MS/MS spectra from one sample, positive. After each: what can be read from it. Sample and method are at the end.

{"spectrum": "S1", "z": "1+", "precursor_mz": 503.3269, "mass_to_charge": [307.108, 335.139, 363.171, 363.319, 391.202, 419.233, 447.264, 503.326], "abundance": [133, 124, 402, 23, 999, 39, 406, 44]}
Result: Tentatively bis(2,4-ditert-butylphenyl) ethyl phosphate, CCOP(=O)(Oc1ccc(C(C)(C)C)cc1C(C)(C)C)Oc1ccc(C(C)(C)C)cc1C(C)(C)C (C30H47O4P, [M+H]+). Class: Organic phosphoric acids and derivatives. Eluted at 43.5 min.
Ranked candidates for C30H47O4P [M+H]+: 0.65 bis(2,4-ditert-butylphenyl) ethyl phosphate, CCOP(=O)(Oc1ccc(C(C)(C)C)cc1C(C)(C)C)Oc1ccc(C(C)(C)C)cc1C(C)(C)C; 0.35 other
Fragment ions: 503.326: C30H48O4P+ precursor; 447.264: C26H40O4P+ loss of C4H8; 391.202: C22H32O4P+ loss of C8H16; 363.171: C20H28O4P+ loss of C10H20; 335.139: C18H24O4P+ loss of C12H24; 307.108: C16H20O4P+ loss of C14H28

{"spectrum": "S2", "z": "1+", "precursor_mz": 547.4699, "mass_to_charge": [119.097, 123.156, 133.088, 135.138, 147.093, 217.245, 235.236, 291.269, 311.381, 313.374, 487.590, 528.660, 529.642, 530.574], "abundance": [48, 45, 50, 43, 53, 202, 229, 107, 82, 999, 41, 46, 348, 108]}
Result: Composition C35H63O4+; not identified further. This scan alone may not settle the call. Some main peaks are unassigned, so the spectrum may be mixed. Eluted at 43.6 min.

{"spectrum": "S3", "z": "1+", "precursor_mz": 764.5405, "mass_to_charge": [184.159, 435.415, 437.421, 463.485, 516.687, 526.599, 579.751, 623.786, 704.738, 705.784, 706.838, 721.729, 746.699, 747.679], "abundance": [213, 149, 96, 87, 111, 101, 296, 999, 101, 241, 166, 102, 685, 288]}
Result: Best ion formula, uncertain: C40H79NO10P+. Some main peaks are unassigned, so the spectrum may be mixed. Eluted at 43.6 min.

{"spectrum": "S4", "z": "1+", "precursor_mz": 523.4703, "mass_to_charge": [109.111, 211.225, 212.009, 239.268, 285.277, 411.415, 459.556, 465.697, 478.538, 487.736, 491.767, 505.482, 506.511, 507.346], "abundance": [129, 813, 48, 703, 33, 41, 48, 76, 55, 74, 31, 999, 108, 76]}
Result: Composition C33H63O4+; not identified further. This scan alone may not settle the call. Eluted at 43.6 min.

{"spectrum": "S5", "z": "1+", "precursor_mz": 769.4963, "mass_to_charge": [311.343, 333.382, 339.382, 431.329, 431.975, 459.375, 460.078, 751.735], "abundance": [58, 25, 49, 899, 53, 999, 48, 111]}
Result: Best ion formula, uncertain: C40H75NaO10P+. This ion alone may not settle the call. Eluted at 43.7 min.
Fragment ions: 431.329: C24H48O4P+

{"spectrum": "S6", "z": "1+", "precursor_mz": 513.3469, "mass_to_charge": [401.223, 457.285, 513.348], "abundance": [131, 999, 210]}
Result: Best ion formula, uncertain: C32H50O3P+. Eluted at 43.7 min.
Ranked candidates for C32H49O3P [M+H]+: 0.12 CC(C)COp1oc2c(C(C)(C)C)cc(C(C)(C)C)cc2c2cc(C(C)(C)C)cc(C(C)(C)C)c2o1; 0.08 CCCCOp1oc2c(C(C)(C)C)cc(C(C)(C)C)cc2c2cc(C(C)(C)C)cc(C(C)(C)C)c2o1 (in silico); 0.04 CC(C)COp1oc2c(CC(C)C)cc(CC(C)C)cc2c2cc(CC(C)C)cc(CC(C)C)c2o1; 0.76 other
Fragment ions: 513.348: C32H50O3P+ precursor; 457.285: C28H42O3P+ loss of C4H8; 401.223: C24H34O3P+ loss of C8H16

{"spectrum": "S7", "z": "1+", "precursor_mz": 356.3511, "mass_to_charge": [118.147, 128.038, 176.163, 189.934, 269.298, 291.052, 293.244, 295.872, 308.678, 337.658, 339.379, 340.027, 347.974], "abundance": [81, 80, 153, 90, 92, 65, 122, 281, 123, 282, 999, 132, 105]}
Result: Composition C22H46NO2+; not identified further. Some main peaks are unassigned, so the spectrum may be mixed. Eluted at 43.7 min.

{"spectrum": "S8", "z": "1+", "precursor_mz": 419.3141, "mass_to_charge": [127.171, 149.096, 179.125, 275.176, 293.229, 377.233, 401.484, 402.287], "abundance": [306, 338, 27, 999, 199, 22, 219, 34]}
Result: Composition C26H43O4+; not identified further. This scan alone may not settle the call. Some main peaks are unassigned, so the spectrum may be mixed. Eluted at 43.8 min.

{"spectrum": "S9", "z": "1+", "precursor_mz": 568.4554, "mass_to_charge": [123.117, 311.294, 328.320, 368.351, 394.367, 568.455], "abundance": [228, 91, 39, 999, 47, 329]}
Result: Likely formula C33H61NO6 ([M+H]+, ion C33H62NO6+). Eluted at 43.8 min.
Ranked candidates for C33H61NO6 [M+H]+: 0.21 CCCCCCCCCCCCCCCCCC(=O)OCCN1C(C)(C)CC(OC(=O)CCC(=O)O)CC1(C)C (in silico); 0.79 other
Fragment ions: 568.455: C33H62NO6+ precursor; 394.367: C25H48NO2+ loss of C8H14O4; 368.351: C23H46NO2+; 311.294: C20H39O2+; 123.117: C9H15+

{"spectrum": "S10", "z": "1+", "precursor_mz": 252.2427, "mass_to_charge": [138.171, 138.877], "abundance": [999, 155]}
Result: Composition C15H30N3+; not identified further. This scan alone may not settle the call. Some main peaks are unassigned, so the spectrum may be mixed. Eluted at 43.9 min.

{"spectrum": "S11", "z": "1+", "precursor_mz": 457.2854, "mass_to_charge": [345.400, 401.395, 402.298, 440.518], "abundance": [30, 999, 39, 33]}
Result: Best ion formula, uncertain: C28H42O3P+. This scan alone may not settle the call. Some main peaks are unassigned, so the spectrum may be mixed. Eluted at 44.0 min.

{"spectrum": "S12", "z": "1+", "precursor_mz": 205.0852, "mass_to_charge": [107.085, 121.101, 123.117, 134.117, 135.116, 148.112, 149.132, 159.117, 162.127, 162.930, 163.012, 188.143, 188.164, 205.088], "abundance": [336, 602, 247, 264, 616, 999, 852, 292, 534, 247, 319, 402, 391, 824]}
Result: Best ion formula, uncertain: C12H13O3+. This scan alone may not settle the call. Eluted at 44.0 min.

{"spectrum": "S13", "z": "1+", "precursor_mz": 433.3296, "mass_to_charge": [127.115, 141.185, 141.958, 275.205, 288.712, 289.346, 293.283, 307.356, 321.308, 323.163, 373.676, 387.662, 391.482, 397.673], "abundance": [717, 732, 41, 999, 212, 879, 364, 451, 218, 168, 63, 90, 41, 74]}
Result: Best ion formula, uncertain: C27H45O4+. This scan alone may not settle the call. Some main peaks are unassigned, so the spectrum may be mixed. Eluted at 44.0 min.

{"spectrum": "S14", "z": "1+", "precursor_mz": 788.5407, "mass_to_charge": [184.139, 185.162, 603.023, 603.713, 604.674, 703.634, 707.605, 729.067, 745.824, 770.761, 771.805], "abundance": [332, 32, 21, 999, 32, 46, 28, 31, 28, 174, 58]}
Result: Best ion formula, uncertain: C42H79NO10P+. Some main peaks are unassigned, so the spectrum may be mixed. Eluted at 44.1 min.

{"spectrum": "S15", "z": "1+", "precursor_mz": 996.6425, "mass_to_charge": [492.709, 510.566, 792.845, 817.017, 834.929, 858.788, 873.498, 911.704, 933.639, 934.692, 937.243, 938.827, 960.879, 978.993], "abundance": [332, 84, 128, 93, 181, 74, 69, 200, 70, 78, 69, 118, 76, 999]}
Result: Best ion formula, uncertain: C50H94NO18+. This ion alone may not settle the call. Some main peaks are unassigned, so the spectrum may be mixed. Eluted at 44.3 min.

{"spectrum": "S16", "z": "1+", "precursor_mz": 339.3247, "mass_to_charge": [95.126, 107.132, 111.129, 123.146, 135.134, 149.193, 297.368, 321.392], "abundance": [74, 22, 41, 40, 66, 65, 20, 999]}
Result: Best ion formula, uncertain: C22H43O2+. Some main peaks are unassigned, so the spectrum may be mixed. Eluted at 44.3 min.

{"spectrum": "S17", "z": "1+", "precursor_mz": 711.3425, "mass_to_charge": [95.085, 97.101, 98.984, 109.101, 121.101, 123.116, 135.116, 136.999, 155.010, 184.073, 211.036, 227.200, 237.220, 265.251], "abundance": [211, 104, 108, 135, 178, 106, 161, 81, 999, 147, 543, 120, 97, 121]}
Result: By mass alone: 135.116 C10H15+, 123.116 C9H15+, 121.101 C9H13+, 109.101 C8H13+, 97.101 C7H13+, 95.085 C7H11+. Eluted at 44.3 min.

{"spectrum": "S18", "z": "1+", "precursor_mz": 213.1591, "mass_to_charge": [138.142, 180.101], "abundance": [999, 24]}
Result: Best ion formula, uncertain: C11H21N2O2+. Some main peaks are unassigned, so the spectrum may be mixed. Eluted at 44.3 min.

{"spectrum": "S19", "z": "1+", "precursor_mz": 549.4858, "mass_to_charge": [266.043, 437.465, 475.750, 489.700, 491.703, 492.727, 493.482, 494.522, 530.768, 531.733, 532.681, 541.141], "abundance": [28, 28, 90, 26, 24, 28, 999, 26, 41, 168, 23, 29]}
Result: Composition C35H65O4+; not identified further. This scan alone may not settle the call. Some main peaks are unassigned, so the spectrum may be mixed. Eluted at 44.4 min.

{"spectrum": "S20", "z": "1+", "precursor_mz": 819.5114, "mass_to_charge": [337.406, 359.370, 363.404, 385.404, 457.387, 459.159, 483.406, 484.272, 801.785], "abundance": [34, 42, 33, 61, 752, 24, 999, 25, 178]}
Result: Best ion formula, uncertain: C44H77NaO10P+. This scan alone may not settle the call. Eluted at 44.5 min.
Fragment ions: 457.387: C27H53O5+; 385.404: C25H53O2+

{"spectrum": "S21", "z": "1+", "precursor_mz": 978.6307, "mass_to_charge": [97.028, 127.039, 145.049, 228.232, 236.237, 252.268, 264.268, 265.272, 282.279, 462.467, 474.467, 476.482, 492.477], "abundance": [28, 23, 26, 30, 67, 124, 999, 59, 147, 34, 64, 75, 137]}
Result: [M+H-H2O]+ of C50H93NO18; a weak lead is iGb3Cer d18:1/14:0, CCCCCCCCCCCCCC=CC(O)C(COC1OC(CO)C(OC2OC(CO)C(O)C(OC3OC(CO)C(O)C(O)C3O)C2O)C(O)C1O)NC(=O)CCCCCCCCCCCCC or something close to it. Class: Sphingolipids. Eluted at 44.5 min.
Ranked candidates for C50H93NO18 [M+H-H2O]+: 0.24 CCCCCCCCCCCCCC=CC(O)C(COC1OC(CO)C(OC2OC(CO)C(OC3OC(CO)C(O)C(O)C3O)C(O)C2O)C(O)C1O)NC(=O)CCCCCCCCCCCCC; 0.14 iGb3Cer d18:1/14:0, CCCCCCCCCCCCCC=CC(O)C(COC1OC(CO)C(OC2OC(CO)C(O)C(OC3OC(CO)C(O)C(O)C3O)C2O)C(O)C1O)NC(=O)CCCCCCCCCCCCC; 0.62 other
Fragment ions: 492.477: C32H62NO2+; 476.482: C32H62NO+; 474.467: C32H60NO+; 282.279: C18H36NO+; 264.268: C18H34N+; 252.268: C17H34N+; 236.237: C16H30N+

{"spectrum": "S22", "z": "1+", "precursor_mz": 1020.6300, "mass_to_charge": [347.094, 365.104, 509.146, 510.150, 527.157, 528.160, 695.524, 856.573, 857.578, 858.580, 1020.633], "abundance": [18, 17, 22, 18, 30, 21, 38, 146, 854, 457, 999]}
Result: Best ion formula, uncertain: C50H93NNaO18+. The selected precursor is its M+2 isotope peak. Eluted at 44.5 min.

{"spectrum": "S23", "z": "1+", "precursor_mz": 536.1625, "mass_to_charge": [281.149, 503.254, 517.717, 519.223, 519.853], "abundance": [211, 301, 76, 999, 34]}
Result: Reads as siloxane background ion. This scan alone may not settle the call. Eluted at 44.6 min.

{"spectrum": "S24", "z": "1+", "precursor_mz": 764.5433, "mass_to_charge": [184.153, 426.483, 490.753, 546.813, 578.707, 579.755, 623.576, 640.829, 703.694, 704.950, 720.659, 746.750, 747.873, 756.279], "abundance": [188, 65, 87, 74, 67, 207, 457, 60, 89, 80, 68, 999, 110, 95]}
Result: Composition C40H79NO10P+; not identified further. This scan alone may not settle the call. Eluted at 44.6 min.

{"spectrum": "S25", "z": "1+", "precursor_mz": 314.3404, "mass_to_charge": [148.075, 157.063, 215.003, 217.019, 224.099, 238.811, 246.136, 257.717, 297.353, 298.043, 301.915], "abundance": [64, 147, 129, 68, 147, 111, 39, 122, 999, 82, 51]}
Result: Best ion formula, uncertain: C20H44NO+. This scan alone may not settle the call. Some main peaks are unassigned, so the spectrum may be mixed. Eluted at 44.7 min.

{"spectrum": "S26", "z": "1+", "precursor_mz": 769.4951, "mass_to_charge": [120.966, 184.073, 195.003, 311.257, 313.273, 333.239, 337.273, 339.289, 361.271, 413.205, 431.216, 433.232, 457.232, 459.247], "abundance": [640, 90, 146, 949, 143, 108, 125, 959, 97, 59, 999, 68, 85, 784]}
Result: Best ion formula, uncertain: C40H75NaO10P+. Eluted at 44.8 min.
Fragment ions: 413.205: C19H35NaO6P+; 339.289: C21H39O3+; 333.239: C19H34NaO3+; 313.273: C19H37O3+; 311.257: C19H35O3+; 195.003: C3H9NaO6P+

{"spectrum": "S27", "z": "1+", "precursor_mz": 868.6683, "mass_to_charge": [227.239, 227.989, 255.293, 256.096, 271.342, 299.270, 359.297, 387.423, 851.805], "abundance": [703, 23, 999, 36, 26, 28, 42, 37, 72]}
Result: Best ion formula, uncertain: C46H94NO13+. This scan alone may not settle the call. Eluted at 44.8 min.

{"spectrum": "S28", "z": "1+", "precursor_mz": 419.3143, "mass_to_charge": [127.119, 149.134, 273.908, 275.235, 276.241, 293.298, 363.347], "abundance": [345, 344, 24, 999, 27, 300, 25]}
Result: Likely formula C26H42O4 ([M+H]+, ion C26H43O4+). Class: Benzene and substituted derivatives. This scan alone may not settle the call. Eluted at 44.9 min.
Ranked candidates for C26H42O4 [M+H]+: 0.30 Diisononyl phthalate, CC(C)CCCCCCOC(=O)c1ccccc1C(=O)OCCCCCCC(C)C; 0.04 2-(16-methylheptadecoxycarbonyl)benzoic acid, CC(C)CCCCCCCCCCCCCCCOC(=O)c1ccccc1C(=O)O; 0.03 Octyl decyl phthalate, CCCCCCCCCCOC(=O)c1ccccc1C(=O)OCCCCCCCC; 0.63 other
Fragment ions: 275.235: C19H31O+ loss of C7H12O3

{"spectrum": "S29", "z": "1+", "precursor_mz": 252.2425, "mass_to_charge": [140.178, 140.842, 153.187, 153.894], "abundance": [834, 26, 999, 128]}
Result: Composition C15H30N3+; not identified further. This scan alone may not settle the call. Some main peaks are unassigned, so the spectrum may be mixed. Eluted at 44.9 min.

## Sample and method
Source: Homo sapiens
Mass spectrometer: LTQ Orbitrap Velos
Study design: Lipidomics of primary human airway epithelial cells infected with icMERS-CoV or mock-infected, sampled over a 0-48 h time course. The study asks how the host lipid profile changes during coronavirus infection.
Treatment: icMERS-CoV infection
Material: primary human airway epithelial cells
Method: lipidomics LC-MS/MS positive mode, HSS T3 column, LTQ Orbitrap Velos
Time: 36 h
Project: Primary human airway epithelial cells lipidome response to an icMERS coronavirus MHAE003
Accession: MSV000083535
